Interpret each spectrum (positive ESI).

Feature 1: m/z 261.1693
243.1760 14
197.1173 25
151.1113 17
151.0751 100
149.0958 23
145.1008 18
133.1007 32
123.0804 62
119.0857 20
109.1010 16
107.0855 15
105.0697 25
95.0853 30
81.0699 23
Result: Ion C13H25O5+, likely [M+H]+ of C13H24O5; structure open. Likely class: Fatty Acyls. A better scan would help confirm this. Confidence 0.91. Retention 245 s.
Assigned peaks: 197.1173 C11H17O3+ loss of C2H8O2 | 151.1113 C10H15O+ | 149.0958 C10H13O+ | 145.1008 C11H13+ | 133.1007 C10H13+ | 119.0857 C9H11+ | 109.1010 C8H13+ | 107.0855 C8H11+ | 105.0697 C8H9+ | 95.0853 C7H11+ | 81.0699 C6H9+
Candidates for C13H24O5 [M+H]+, with the chance of each: CCOC(=O)CCCCC(O)CCC(=O)OCC (in silico) 11% | something else 89%

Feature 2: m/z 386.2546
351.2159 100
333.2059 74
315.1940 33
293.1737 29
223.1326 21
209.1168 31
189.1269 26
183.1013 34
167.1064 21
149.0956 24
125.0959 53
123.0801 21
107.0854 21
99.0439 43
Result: Tentative composition C20H36NO6+. Confidence 0.85. Retention 246 s.
Assigned peaks: 351.2159 C20H31O5+ loss of H2O + NH3 | 333.2059 C20H29O4+ loss of 2 H2O + NH3 | 315.1940 C20H27O3+ loss of H9NO3 | 293.1737 C17H25O4+ loss of C3H11NO2 | 223.1326 C13H19O3+ | 209.1168 C12H17O3+ | 189.1269 C13H17O+ | 183.1013 C10H15O3+ | 167.1064 C10H15O2+ | 149.0956 C10H13O+ | 107.0854 C8H11+ | 99.0439 C5H7O2+

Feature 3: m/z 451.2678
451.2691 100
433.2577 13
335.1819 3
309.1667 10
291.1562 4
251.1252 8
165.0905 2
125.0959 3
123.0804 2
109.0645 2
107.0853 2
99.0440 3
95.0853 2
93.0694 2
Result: Precursor loses H2O to 433.2577. Small ions: 109.0645 C7H9O+, 107.0853 C8H11+, 99.0440 C5H7O2+, 95.0853 C7H11+, 93.0694 C7H9+. Retention 246 s.

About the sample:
Species named by the depositors: Homo sapiens
Instrument: Q Exactive
Run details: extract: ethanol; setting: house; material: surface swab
Study: Homechem LCMS data
Keywords: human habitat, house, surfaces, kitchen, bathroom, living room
